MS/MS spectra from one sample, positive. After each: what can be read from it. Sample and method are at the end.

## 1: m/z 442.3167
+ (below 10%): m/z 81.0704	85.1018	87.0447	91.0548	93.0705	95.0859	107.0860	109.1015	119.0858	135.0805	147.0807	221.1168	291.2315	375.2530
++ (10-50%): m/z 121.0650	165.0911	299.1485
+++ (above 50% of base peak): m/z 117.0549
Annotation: Tentatively CCCCCCCCCc1ccc(OCCOCCOCCOCC(=O)OC)cc1 or a related isomer (C24H40O6, [M+NH4]+). Eluted at 10.9 min.
Peak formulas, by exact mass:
- 81.0704 C6H9+
- 85.1018 C6H13+
- 87.0447 C4H7O2+
- 91.0548 C7H7+
- 93.0705 C7H9+
- 95.0859 C7H11+
- 107.0860 C8H11+
- 109.1015 C8H13+
- 117.0549 C5H9O3+
- 119.0858 C9H11+
- 121.0650 C8H9O+
- 147.0807 C10H11O+
- 165.0911 C10H13O2+
- 221.1168 C13H17O3+
- 291.2315 C19H31O2+
- 299.1485 C15H23O6+
- 375.2530 C23H35O4+
Ranked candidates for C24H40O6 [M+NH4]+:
- 0.17 CCCCCCCCCc1ccc(OCCOCCOCCOCC(=O)OC)cc1
- 0.83 something else

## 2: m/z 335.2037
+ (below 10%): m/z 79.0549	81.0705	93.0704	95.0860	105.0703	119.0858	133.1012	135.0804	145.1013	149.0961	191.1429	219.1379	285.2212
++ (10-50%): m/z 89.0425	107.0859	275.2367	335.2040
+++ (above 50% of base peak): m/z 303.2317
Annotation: Fragments with one fitting formula: 149.0961 C10H13O+, 119.0858 C9H11+, 107.0859 C8H11+, 105.0703 C8H9+, 95.0860 C7H11+, 93.0704 C7H9+. Tentative formulas, best first: C20H31O2S+ (92% of fragment height). Eluted at 10.9 min.

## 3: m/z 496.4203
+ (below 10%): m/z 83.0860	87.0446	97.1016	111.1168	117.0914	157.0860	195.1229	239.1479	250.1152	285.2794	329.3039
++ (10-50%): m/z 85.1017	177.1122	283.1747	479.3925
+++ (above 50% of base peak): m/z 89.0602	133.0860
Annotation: Tentatively 3,6,9,12,15,18-Hexaoxadotriacontan-1-ol, CCCCCCCCCCCCCCOCCOCCOCCOCCOCCOCCO or a related isomer (C26H54O7, [M+NH4]+). Class: Organooxygen compounds. Eluted at 11.2 min.
Peak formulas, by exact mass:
- 83.0860 C6H11+
- 85.1017 C6H13+
- 97.1016 C7H13+
- 283.1747 C12H27O7+
Ranked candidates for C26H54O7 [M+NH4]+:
- 0.59 3,6,9,12,15,18-Hexaoxadotriacontan-1-ol, CCCCCCCCCCCCCCOCCOCCOCCOCCOCCOCCO
- 0.41 something else

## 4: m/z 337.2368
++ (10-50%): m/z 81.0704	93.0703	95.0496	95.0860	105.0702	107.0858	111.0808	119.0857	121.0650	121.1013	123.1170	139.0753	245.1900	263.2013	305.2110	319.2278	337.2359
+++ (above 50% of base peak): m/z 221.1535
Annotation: C20H33O4+; most likely C20H32O4 as [M+H]+. No structure assigned. Eluted at 10.8 min.
Peak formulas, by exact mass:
- 81.0704 C6H9+
- 93.0703 C7H9+
- 95.0496 C6H7O+
- 95.0860 C7H11+
- 105.0702 C8H9+
- 107.0858 C8H11+
- 111.0808 C7H11O+
- 119.0857 C9H11+
- 121.0650 C8H9O+
- 123.1170 C9H15+
- 139.0753 C8H11O2+
- 221.1535 C14H21O2+
- 245.1900 C17H25O+
- 263.2013 C17H27O2+
- 305.2110 C19H29O3+
- 319.2278 C20H31O3+
- 337.2359 precursor

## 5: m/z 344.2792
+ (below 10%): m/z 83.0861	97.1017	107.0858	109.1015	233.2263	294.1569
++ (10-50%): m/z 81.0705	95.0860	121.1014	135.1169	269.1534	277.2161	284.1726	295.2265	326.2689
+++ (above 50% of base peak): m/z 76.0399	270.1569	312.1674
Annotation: The ion is C19H38NO4+. Eluted at 10.5 min.

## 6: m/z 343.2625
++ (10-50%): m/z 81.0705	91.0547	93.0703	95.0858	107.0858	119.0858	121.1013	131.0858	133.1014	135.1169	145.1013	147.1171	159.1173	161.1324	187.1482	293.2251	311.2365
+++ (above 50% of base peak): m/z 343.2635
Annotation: Tentatively the lipid FA 22:6 methyl ester (C23H34O2, [M+H]+). Eluted at 11.3 min.
Peak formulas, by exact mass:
- 81.0705 C6H9+
- 91.0547 C7H7+
- 93.0703 C7H9+
- 95.0858 C7H11+
- 107.0858 C8H11+
- 119.0858 C9H11+
- 135.1169 C10H15+
- 147.1171 C11H15+
- 159.1173 C12H15+
- 161.1324 C12H17+
- 187.1482 C14H19+
- 311.2365 C22H31O+
- 343.2635 precursor

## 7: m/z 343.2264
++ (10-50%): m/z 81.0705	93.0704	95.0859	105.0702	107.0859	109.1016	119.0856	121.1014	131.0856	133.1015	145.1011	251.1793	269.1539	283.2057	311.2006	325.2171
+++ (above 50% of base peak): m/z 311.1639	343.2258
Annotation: The ion is C22H31O3+. Eluted at 10.9 min.
Peak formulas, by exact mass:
- 81.0705 C6H9+
- 93.0704 C7H9+
- 95.0859 C7H11+
- 105.0702 C8H9+
- 107.0859 C8H11+
- 109.1016 C8H13+
- 119.0856 C9H11+
- 251.1793 C19H23+
- 269.1539 C18H21O2+
- 283.2057 C20H27O+
- 311.2006 C21H27O2+
- 325.2171 C22H29O2+
- 343.2258 precursor
Ranked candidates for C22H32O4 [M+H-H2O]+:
- 0.18 Iloprost, CC#CCC(C)C(O)C=CC1C(O)CC2CC(=CCCCC(=O)O)CC21
- 0.82 something else

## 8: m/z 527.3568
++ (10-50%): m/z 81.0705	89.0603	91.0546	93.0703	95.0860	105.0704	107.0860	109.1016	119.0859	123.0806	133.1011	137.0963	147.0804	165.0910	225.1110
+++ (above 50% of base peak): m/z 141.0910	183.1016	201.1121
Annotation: Best ion formula, uncertain: C29H51O8+. Eluted at 10.8 min.
Peak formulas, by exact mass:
- 81.0705 C6H9+
- 91.0546 C7H7+
- 93.0703 C7H9+
- 95.0860 C7H11+
- 105.0704 C8H9+
- 107.0860 C8H11+
- 109.1016 C8H13+
- 119.0859 C9H11+
- 123.0806 C8H11O+
- 137.0963 C9H13O+
- 141.0910 C8H13O2+
- 147.0804 C10H11O+
- 165.0910 C10H13O2+
- 183.1016 C10H15O3+
- 201.1121 C10H17O4+

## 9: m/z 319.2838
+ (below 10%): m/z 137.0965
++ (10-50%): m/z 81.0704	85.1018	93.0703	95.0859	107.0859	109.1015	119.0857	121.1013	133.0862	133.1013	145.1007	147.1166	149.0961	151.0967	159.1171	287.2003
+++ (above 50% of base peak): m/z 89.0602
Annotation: C18H39O4+; most likely C18H38O4 as [M+H]+. No structure assigned. This scan alone may not settle the call. Eluted at 10.9 min.
Peak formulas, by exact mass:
- 81.0704 C6H9+
- 85.1018 C6H13+
- 93.0703 C7H9+
- 95.0859 C7H11+
- 107.0859 C8H11+
- 109.1015 C8H13+
- 119.0857 C9H11+
- 137.0965 C9H13O+
- 147.1166 C11H15+
- 151.0967 C6H15O4+
Ranked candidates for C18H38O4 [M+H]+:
- 0.13 Triethylene Glycol Monododecyl Ether, CCCCCCCCCCCCOCCOCCOCCO
- 0.87 something else

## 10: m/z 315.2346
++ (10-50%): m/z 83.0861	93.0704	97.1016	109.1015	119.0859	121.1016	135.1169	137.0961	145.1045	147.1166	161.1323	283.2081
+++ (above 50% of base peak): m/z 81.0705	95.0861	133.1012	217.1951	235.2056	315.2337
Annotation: Neutral losses: CH4O to 283.2081. Fragments with one fitting formula: 109.1015 C8H13+, 97.1016 C7H13+, 95.0861 C7H11+, 93.0704 C7H9+. Eluted at 11.3 min.

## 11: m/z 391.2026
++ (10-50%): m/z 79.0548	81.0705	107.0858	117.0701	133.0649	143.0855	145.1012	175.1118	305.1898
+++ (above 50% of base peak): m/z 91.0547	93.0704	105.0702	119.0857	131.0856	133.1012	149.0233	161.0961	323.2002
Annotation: Fragments with one fitting formula: 143.0855 C11H11+, 119.0857 C9H11+, 117.0701 C9H9+, 107.0858 C8H11+, 105.0702 C8H9+, 93.0704 C7H9+, 91.0547 C7H7+. Often a marker: 91.0547 (benzyl or tropylium); isomers are possible. Tentative formulas, best first: C22H32O4P+ (91% of fragment height). Eluted at 10.7 min.

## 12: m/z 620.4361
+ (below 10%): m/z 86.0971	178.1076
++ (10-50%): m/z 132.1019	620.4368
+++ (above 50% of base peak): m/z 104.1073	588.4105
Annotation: Neutral losses: CH4O to 588.4105. Fragments with one fitting formula: 132.1019 C6H14NO2+, 104.1073 C5H14NO+. Often a marker: 104.1073 (choline); isomers are possible. Tentative formulas, best first: C32H62NO10+ (89% of fragment height). Eluted at 11.4 min.

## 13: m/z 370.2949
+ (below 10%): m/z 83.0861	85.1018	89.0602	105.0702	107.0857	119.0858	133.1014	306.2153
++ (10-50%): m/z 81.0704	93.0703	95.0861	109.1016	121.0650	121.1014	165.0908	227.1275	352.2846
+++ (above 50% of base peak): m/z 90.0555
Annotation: The ion is C21H40NO4+. This scan alone may not settle the call. Eluted at 10.8 min.
Peak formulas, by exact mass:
- 81.0704 C6H9+
- 83.0861 C6H11+
- 85.1018 C6H13+
- 93.0703 C7H9+
- 95.0861 C7H11+
- 105.0702 C8H9+
- 107.0857 C8H11+
- 109.1016 C8H13+
- 119.0858 C9H11+
- 121.0650 C8H9O+
- 165.0908 C10H13O2+
- 227.1275 C12H19O4+
- 352.2846 C21H38NO3+

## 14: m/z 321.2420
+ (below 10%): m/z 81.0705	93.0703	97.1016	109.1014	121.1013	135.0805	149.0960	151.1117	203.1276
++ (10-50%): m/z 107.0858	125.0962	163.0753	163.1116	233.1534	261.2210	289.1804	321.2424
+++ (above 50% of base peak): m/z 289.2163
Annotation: C20H33O3+; most likely C20H32O3 as [M+H]+. No structure assigned. Eluted at 10.8 min.
Peak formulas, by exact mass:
- 81.0705 C6H9+
- 93.0703 C7H9+
- 97.1016 C7H13+
- 107.0858 C8H11+
- 109.1014 C8H13+
- 125.0962 C8H13O+
- 149.0960 C10H13O+
- 151.1117 C10H15O+
- 163.0753 C10H11O2+
- 163.1116 C11H15O+
- 233.1534 C15H21O2+
- 261.2210 C18H29O+
- 289.2163 C19H29O2+
- 321.2424 precursor

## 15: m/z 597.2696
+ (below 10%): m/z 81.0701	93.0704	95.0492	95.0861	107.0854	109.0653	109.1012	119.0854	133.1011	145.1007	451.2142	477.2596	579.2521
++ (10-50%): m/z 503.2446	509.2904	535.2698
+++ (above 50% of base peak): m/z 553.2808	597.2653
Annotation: Neutral losses: CO2 to 553.2808. Fragments with one fitting formula: 119.0854 C9H11+, 109.1012 C8H13+, 109.0653 C7H9O+, 107.0854 C8H11+, 95.0861 C7H11+, 95.0492 C6H7O+, 81.0701 C6H9+. Eluted at 10.9 min.

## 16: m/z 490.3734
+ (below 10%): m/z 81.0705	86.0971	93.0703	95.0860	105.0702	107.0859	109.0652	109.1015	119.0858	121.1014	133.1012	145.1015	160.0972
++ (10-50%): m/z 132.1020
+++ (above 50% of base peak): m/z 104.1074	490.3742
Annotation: Tentatively LDGCC 16:0, CCCCCCCCCCCCCCCC(=O)OCC(O)COC(OCC[N+](C)(C)C)C(=O)[O-] or a related isomer (C26H51NO7, [M+H]+). Eluted at 10.7 min.
Peak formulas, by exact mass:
- 104.1074 C5H14NO+
- 132.1020 C6H14NO2+
- 490.3742 precursor
Ranked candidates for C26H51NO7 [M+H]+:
- 0.69 LDGCC 16:0, CCCCCCCCCCCCCCCC(=O)OCC(O)COC(OCC[N+](C)(C)C)C(=O)[O-]
- 0.31 something else

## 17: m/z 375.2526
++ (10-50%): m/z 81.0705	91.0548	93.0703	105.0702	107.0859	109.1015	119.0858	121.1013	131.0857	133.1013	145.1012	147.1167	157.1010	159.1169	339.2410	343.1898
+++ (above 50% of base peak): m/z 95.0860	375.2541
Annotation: C23H35O4+; most likely C23H34O4 as [M+H]+. No structure assigned. Eluted at 10.8 min.
Peak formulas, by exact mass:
- 81.0705 C6H9+
- 91.0548 C7H7+
- 93.0703 C7H9+
- 95.0860 C7H11+
- 105.0702 C8H9+
- 107.0859 C8H11+
- 109.1015 C8H13+
- 119.0858 C9H11+
- 147.1167 C11H15+
- 157.1010 C12H13+
- 159.1169 C12H15+
- 375.2541 precursor
Ranked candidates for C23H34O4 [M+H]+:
- 0.16 Rostafuroxin, CC12CCC(O)CC1CCC1C2CCC2(C)C(O)(c3ccoc3)CCC12O
- 0.04 acalycigorgin D, C=C1CCC=C(C)CCC2C(=CCC=C(C)C)C(OC)OC(OC(C)=O)C12
- 0.04 C=C1CC23CCC4C(C)(C(=O)OC)CCCC4(C)C2CCC1(OC(C)=O)C3
- 0.76 something else

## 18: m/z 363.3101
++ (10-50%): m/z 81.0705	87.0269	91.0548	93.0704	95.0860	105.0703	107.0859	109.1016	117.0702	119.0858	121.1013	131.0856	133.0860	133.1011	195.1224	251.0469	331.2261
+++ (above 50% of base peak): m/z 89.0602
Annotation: Likely 3,6,9,12-Tetraoxatetracosan-1-ol, CCCCCCCCCCCCOCCOCCOCCOCCO or a close isomer (C20H42O5, [M+H]+). Class: Organooxygen compounds. Eluted at 10.8 min.
Peak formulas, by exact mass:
- 81.0705 C6H9+
- 91.0548 C7H7+
- 93.0704 C7H9+
- 95.0860 C7H11+
- 105.0703 C8H9+
- 107.0859 C8H11+
- 109.1016 C8H13+
- 117.0702 C9H9+
- 119.0858 C9H11+
- 195.1224 C8H19O5+
Ranked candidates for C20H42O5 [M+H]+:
- 0.21 3,6,9,12-Tetraoxatetracosan-1-ol, CCCCCCCCCCCCOCCOCCOCCOCCO
- 0.79 something else

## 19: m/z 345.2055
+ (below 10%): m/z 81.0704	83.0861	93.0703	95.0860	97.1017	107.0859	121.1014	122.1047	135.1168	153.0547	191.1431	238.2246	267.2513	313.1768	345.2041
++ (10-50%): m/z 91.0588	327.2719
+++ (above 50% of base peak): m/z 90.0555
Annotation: The ion is C21H29O4+. This scan alone may not settle the call. Much of the strong signal is not assigned to this ion. Eluted at 10.7 min.

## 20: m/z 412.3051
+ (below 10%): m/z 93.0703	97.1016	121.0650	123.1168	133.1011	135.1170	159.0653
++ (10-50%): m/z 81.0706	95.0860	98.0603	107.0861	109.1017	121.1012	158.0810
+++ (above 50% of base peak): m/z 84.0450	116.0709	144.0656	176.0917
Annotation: C23H42NO5+; most likely C23H41NO5 as [M+H]+. No structure assigned. Eluted at 10.9 min.
Peak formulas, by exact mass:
- 81.0706 C6H9+
- 84.0450 C4H6NO+
- 93.0703 C7H9+
- 95.0860 C7H11+
- 97.1016 C7H13+
- 98.0603 C5H8NO+
- 107.0861 C8H11+
- 109.1017 C8H13+
- 116.0709 C5H10NO2+
- 121.0650 C8H9O+
- 123.1168 C9H15+
- 135.1170 C10H15+
- 144.0656 C6H10NO3+
- 158.0810 C7H12NO3+
- 159.0653 C7H11O4+
- 176.0917 C7H14NO4+
Ranked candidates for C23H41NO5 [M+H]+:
- 0.11 CCCCCCCCCCCCCC=CC(=O)NC(CCC(=O)OC)C(=O)OC (in silico)
- 0.89 something else

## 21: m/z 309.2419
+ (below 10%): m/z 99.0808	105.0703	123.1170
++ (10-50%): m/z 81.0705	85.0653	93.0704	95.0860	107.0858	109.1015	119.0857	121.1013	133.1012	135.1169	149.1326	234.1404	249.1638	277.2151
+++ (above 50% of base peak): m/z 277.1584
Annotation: C19H33O3+; most likely C19H32O3 as [M+H]+. No structure assigned. Eluted at 10.9 min.

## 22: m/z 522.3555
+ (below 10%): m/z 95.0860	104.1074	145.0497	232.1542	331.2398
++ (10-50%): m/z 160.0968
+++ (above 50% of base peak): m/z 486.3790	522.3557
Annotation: Neutral losses: HCl to 486.3790. Fragments with one fitting formula: 160.0968 C7H14NO3+. Eluted at 12.9 min.

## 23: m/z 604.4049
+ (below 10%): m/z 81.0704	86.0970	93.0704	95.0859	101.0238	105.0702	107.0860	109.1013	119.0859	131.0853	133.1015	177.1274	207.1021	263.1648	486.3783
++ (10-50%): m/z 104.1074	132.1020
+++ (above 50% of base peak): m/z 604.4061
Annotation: Tentative formulas, best first: C31H58NO10+ (95% of fragment height). Under C31H58NO10+: fragment formulas: 486.3783 C27H52NO6+, 263.1648 C16H23O3+, 207.1021 C12H15O3+, 177.1274 C12H17O+, 119.0859 C9H11+, 109.1013 C8H13+, 107.0860 C8H11+, 105.0702 C8H9+, 101.0238 C4H5O3+, 95.0859 C7H11+, 93.0704 C7H9+, 81.0704 C6H9+. Eluted at 10.9 min.

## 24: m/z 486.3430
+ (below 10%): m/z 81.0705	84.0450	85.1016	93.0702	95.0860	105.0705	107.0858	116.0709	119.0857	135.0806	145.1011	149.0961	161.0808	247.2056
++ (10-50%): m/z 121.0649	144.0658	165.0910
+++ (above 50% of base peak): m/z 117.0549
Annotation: Tentatively CCCCCCCCCc1ccc(OCCOCCOCCOCCOCC(=O)OC)cc1 or a related isomer (C26H44O7, [M+NH4]+). Eluted at 10.9 min.
Peak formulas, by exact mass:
- 81.0705 C6H9+
- 85.1016 C6H13+
- 93.0702 C7H9+
- 95.0860 C7H11+
- 105.0705 C8H9+
- 107.0858 C8H11+
- 117.0549 C5H9O3+
- 119.0857 C9H11+
- 121.0649 C8H9O+
- 149.0961 C10H13O+
- 161.0808 C7H13O4+
- 165.0910 C10H13O2+
- 247.2056 C17H27O+

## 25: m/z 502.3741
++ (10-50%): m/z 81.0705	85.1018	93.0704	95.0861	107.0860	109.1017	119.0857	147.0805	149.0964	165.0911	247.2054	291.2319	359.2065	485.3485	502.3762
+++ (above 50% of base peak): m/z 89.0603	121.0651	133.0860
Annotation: Tentatively CCCCCCCCCc1ccc(OCCOCCOCCOCCOCCOCCO)cc1 or a related isomer (C27H48O7, [M+NH4]+). Eluted at 10.6 min.
Peak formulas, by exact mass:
- 81.0705 C6H9+
- 85.1018 C6H13+
- 93.0704 C7H9+
- 95.0861 C7H11+
- 107.0860 C8H11+
- 109.1017 C8H13+
- 119.0857 C9H11+
- 121.0651 C8H9O+
- 147.0805 C10H11O+
- 149.0964 C10H13O+
- 165.0911 C10H13O2+
- 247.2054 C17H27O+
- 359.2065 C18H31O7+
- 485.3485 C27H49O7+
- 502.3762 precursor
Ranked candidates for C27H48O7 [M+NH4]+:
- 0.19 CCCCCCCCCc1ccc(OCCOCCOCCOCCOCCOCCO)cc1
- 0.06 CCCCCCC(C)(C)c1ccc(OCCOCCOCCOCCOCCOCCO)cc1
- 0.03 CCCCCCCCCc1ccccc1OCCOCCOCCOCCOCCOCCO
- 0.72 something else

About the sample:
Source given for the study: environmental samples
Instrument: Q Exactive
Method: positive mode
Extract: PPL solid-phase extraction
Material: seawater dissolved organic matter
Project: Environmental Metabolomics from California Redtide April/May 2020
